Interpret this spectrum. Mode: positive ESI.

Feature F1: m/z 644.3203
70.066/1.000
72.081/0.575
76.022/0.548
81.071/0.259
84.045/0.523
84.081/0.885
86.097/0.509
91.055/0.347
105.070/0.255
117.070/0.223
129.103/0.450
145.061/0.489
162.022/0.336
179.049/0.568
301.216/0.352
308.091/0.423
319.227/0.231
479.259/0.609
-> Likely formula C30H49N3O10S ([M+H]+, ion C30H50N3O10S+). Class: Carboxylic acids and derivatives. (p = 0.80). Retention 2.6 min.
Peaks: 479.259 = C25H39N2O5S+ (C5H11NO5 lost) | 319.227 = C18H29N3O2+• | 308.091 = C10H18N3O6S+ | 301.216 = C18H27N3O+• | 162.022 = C5H8NO3S+ | 145.061 = C5H9N2O3+ | 129.103 = C6H13N2O+ | 117.070 = C9H9+ | 105.070 = C8H9+ | 91.055 = C7H7+ | 86.097 = C5H12N+ | 84.081 = C5H10N+ | 84.045 = C4H6NO+ | 81.071 = C6H9+ | 76.022 = C2H6NS+ | 72.081 = C4H10N+ | 70.066 = C4H8N+
Possible structures for C30H49N3O10S [M+H]+ (probability): 0.45 CCCCCC=CCC(O)C(C=CC(O)CC=CCCCC(=O)O)SCC(NC(=O)CCC(N)C(=O)O)C(=O)NCC(=O)O | 0.06 hepoxilin A3-C (14R), CCCCCC(O)C(C=CC(O)CC=CCC=CCCCC(=O)O)SCC(NC(=O)CCC(N)C(=O)O)C(=O)NCC(=O)O | 0.05 CCCCCC=CCC(O)CC=CC=CC(NC(CCC(=O)NC(CS)C(=O)NCC(=O)O)C(=O)O)C(O)CCCC(=O)O | 0.44 other

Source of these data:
Source: Mus musculus
MS platform: Q Exactive Plus
Study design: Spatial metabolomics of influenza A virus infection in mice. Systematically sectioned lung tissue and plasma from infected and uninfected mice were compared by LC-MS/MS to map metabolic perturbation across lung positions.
Treatment: uninfected control
Latitude and longitude as deposited: 35.19 N, 97.44 W
Health: healthy
Material: lung tissue
Extract: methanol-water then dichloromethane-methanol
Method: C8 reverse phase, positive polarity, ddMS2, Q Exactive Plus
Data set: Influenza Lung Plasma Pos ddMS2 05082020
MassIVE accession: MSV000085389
